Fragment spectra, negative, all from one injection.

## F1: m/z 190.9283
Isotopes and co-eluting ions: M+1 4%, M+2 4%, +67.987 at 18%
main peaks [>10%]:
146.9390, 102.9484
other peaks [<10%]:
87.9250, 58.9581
Reads as inorganic or metal-containing ion. Retention 0.2 min. CE 30.

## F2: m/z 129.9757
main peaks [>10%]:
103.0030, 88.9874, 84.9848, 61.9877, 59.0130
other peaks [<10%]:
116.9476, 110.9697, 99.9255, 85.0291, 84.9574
Reads as inorganic or metal-containing ion. The spectrum may be mixed. Retention 0.2 min. CE 30.

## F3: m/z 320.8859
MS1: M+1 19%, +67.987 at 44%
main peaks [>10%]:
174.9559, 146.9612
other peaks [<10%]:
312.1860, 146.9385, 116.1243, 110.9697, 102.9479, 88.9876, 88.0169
Reads as inorganic or metal-containing ion. Retention 0.2 min. CE 30.

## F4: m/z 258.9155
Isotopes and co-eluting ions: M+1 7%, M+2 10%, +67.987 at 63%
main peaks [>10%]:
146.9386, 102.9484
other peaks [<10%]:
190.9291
Reads as inorganic or metal-containing ion. Retention 0.2 min. CE 30.

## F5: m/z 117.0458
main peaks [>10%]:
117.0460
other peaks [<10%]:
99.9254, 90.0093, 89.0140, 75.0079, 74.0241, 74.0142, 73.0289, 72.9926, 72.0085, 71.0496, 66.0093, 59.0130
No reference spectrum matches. No formula scored well. The spectrum may be mixed. Retention 0.1 min. CE 30.

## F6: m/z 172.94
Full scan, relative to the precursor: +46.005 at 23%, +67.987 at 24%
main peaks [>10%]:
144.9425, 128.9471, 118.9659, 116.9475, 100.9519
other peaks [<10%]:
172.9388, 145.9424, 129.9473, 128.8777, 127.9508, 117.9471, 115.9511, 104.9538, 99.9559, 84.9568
Reads as inorganic or metal-containing ion. Retention 0.2 min. CE 30.

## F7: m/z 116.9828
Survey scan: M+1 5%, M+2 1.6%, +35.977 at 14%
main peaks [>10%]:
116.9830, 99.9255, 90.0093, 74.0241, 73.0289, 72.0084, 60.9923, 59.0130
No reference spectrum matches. No formula scored well. Retention 0.2 min. CE 30.

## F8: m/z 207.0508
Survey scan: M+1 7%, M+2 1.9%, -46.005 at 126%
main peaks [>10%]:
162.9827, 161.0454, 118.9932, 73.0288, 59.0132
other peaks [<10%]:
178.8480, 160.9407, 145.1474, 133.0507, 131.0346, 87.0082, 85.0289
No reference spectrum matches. No formula scored well. By mass alone: 161.0454 C6H9O5-, 85.0289 C4H5O2-. Retention 0.2 min. CE 30.

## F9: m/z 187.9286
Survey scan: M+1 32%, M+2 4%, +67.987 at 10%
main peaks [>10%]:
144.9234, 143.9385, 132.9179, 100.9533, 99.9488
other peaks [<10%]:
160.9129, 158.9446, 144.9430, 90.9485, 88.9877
Reads as inorganic or metal-containing ion. Retention 0.2 min. CE 30.

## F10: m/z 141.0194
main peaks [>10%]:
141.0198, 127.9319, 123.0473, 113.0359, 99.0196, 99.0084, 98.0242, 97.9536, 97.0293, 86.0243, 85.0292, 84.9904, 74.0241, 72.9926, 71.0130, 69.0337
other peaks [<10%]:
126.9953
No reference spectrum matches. No formula scored well. By mass alone: 99.0196 C3H3N2O2-, 99.0084 C4H3O3-, 97.0293 C5H5O2-, 85.0292 C4H5O2-, 72.9926 C2HO3-. The spectrum may be mixed. Retention 0.1 min. CE 30.

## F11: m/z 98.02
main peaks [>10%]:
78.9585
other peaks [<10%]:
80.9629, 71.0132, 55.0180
Reads as inorganic or metal-containing ion. Retention 0.1 min. CE 30.

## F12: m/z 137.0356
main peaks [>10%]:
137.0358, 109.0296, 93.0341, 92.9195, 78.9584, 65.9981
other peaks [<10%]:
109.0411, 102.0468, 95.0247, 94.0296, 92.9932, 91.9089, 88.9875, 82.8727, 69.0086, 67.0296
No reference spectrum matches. No formula scored well. By mass alone: 109.0296 C6H5O2-, 95.0247 C4H3N2O-, 94.0296 C5H4NO-, 93.0341 C6H5O-, 67.0296 C3H3N2-. The spectrum may be mixed. Retention 0.2 min. CE 30.

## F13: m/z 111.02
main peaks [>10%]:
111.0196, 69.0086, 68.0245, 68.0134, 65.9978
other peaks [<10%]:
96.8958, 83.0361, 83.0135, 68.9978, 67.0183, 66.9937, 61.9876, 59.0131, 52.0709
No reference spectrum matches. No formula scored well. By mass alone: 83.0135 C4H3O2-, 67.0183 C4H3O-. The spectrum may be mixed. Retention 0.1 min. CE 30.

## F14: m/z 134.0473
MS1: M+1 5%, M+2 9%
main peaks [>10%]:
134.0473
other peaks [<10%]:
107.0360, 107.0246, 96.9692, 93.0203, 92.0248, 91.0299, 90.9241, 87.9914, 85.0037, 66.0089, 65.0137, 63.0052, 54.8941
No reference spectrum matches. No formula scored well. By mass alone: 107.0360 C4H3N4-, 107.0246 C5H3N2O-, 92.0248 C4H2N3-, 91.0299 C5H3N2-. Retention 0.1 min. CE 30.

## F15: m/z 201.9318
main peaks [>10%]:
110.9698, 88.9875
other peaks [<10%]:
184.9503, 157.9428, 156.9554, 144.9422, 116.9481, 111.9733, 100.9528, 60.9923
Reads as inorganic or metal-containing ion. Retention 0.2 min. CE 30.

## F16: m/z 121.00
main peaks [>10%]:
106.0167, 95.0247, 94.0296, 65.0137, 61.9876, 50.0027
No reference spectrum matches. No formula scored well. Retention 0.2 min. CE 30.

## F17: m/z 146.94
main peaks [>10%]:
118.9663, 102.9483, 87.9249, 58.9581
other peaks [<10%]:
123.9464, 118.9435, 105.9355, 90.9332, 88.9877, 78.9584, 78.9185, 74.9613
Reads as inorganic or metal-containing ion. Retention 0.1 min. CE 30.

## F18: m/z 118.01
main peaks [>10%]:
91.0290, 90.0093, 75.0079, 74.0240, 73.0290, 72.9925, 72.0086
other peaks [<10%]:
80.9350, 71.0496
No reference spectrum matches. No formula scored well. By mass alone: 73.0290 C3H5O2-. Retention 0.2 min. CE 30.

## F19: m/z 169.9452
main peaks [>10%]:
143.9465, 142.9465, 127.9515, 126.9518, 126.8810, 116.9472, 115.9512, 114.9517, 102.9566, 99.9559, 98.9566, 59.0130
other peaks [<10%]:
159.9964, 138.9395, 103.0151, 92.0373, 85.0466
Reads as inorganic or metal-containing ion. Retention 0.2 min. CE 30.

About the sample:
Sample origin: Zea mays
Mass spectrometer: Thermo Q Exactive Orbitrap
Preparation in this study: Reversed phase LC on ACE Excel 2 C18-PFP column (100 x 2.1 mm, 2 um), Thermo Q Exactive Orbitrap, positive and negative mode.
This injection: time: 16 days after pollination; material: Maize kernel; method: negative mode; treatment: control temperature (normal day / normal night); chromatography: Reversed phase; ACE Excel 2 C18-PFP (100 x 2.1mm, 2um)
Project: 2014 Biotron Experiment Metabolites
